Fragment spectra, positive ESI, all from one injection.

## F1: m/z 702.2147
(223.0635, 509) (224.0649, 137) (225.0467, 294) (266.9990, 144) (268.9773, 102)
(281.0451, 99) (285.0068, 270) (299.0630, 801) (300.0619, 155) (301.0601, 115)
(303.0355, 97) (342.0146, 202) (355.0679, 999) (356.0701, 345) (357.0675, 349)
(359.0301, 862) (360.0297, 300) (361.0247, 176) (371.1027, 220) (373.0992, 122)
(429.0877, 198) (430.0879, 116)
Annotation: Reads as siloxane background ion. (p = 0.95). Retention time: 9.3 min.

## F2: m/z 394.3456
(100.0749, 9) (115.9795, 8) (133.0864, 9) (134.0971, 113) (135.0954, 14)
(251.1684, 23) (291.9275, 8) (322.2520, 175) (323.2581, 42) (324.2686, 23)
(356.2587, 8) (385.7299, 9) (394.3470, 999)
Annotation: Likely DODPA, CC(C)(C)CC(C)(C)c1ccc(Nc2ccc(C(C)(C)CC(C)(C)C)cc2)cc1 (C28H43N, [M+H]+). Likely class: Benzene and substituted derivatives. This scan alone may not settle the call. (p = 0.72). Retention time: 9.7 min.
Ranked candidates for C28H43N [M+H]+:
- DODPA, CC(C)(C)CC(C)(C)c1ccc(Nc2ccc(C(C)(C)CC(C)(C)C)cc2)cc1 (72%)
- CCC(C)CC(C)(C)c1ccc(Nc2ccc(C(C)(C)CC(C)(C)C)cc2)cc1 (5%)
- not listed (23%)
Peak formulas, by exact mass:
- 134.0971: C9H12N+
- 322.2520: C23H32N+ (C5H12 lost)
- 324.2686: C23H34N+ (C5H10 lost)
- 394.3470: C28H44N+ (precursor)

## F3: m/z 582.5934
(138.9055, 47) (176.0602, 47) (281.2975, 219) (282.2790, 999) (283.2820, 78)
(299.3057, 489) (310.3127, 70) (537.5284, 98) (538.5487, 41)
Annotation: [M+NH4]+ of C36H72N2O2; a weak lead is N-[2-(hexadecanoylamino)ethyl]octadecanamide, CCCCCCCCCCCCCCCCCC(=O)NCCNC(=O)CCCCCCCCCCCCCCC or something close to it. This scan alone may not settle the call. (p = 0.59). Retention time: 11.2 min.
Ranked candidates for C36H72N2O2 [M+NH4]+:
- N-[2-(hexadecanoylamino)ethyl]octadecanamide, CCCCCCCCCCCCCCCCCC(=O)NCCNC(=O)CCCCCCCCCCCCCCC (59%)
- not listed (41%)
Peak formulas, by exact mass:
- 282.2790: C18H36NO+
- 299.3057: C18H39N2O+

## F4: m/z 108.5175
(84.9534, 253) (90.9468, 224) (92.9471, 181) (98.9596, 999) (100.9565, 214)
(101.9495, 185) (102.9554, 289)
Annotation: Reads as inorganic or metal-containing ion. (p = 0.80). Retention time: 12.2 min.

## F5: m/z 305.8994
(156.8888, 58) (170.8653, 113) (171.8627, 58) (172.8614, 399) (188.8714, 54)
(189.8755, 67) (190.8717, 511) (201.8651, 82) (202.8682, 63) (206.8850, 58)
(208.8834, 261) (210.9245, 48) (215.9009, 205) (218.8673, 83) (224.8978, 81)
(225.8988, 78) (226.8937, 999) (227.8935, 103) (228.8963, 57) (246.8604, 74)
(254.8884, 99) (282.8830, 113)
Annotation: Reads as inorganic or metal-containing ion. (p = 0.80). Retention time: 12.3 min.

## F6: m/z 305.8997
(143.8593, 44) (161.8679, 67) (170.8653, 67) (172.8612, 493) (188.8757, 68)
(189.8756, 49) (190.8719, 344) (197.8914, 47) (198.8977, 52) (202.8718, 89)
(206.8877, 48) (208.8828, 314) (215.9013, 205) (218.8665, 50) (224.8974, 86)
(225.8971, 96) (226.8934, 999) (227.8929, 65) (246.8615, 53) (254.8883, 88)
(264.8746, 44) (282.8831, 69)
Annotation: Reads as inorganic or metal-containing ion. (p = 0.80). Retention time: 12.4 min.

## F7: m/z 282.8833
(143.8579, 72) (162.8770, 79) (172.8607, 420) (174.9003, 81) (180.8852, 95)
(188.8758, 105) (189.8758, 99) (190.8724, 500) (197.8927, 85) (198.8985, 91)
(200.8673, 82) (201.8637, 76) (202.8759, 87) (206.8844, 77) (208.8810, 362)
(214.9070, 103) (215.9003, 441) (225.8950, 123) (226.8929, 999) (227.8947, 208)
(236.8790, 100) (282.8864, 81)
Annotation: Reads as inorganic or metal-containing ion. (p = 0.80). Retention time: 12.4 min.

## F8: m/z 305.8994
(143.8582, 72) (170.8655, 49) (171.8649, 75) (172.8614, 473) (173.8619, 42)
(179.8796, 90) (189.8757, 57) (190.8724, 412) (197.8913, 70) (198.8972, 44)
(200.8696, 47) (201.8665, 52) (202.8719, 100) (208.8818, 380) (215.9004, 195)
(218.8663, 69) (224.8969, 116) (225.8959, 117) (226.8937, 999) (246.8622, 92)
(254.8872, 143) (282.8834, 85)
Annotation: Reads as inorganic or metal-containing ion. (p = 0.80). Retention time: 12.4 min.

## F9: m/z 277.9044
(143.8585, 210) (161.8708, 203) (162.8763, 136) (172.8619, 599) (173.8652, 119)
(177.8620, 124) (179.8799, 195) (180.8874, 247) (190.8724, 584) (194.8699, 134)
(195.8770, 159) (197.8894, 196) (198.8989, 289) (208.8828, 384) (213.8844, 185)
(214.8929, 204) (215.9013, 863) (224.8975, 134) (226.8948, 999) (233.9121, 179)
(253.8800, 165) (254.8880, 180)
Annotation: Reads as inorganic or metal-containing ion. (p = 0.80). Retention time: 12.5 min.

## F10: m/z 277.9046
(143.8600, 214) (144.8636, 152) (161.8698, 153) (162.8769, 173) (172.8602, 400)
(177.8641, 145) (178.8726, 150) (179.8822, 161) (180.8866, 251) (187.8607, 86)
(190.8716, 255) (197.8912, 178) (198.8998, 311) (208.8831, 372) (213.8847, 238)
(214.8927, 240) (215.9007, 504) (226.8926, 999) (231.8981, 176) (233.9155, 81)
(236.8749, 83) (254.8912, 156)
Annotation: Reads as inorganic or metal-containing ion. (p = 0.80). Retention time: 12.5 min.

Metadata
Sample origin: Mus musculus
Instrument: impact
Study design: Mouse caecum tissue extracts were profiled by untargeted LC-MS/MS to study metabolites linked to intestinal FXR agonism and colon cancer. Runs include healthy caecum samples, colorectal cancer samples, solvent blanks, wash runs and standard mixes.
Run details: method: C18 RP-UHPLC, Bruker Maxis Impact, positive ESI; health: healthy; extract: methanol-water (1:1); material: caecum tissue
Title: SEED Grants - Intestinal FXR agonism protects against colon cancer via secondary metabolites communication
Keywords: SEED Grants, Mouse, GNPS, Metabolomics
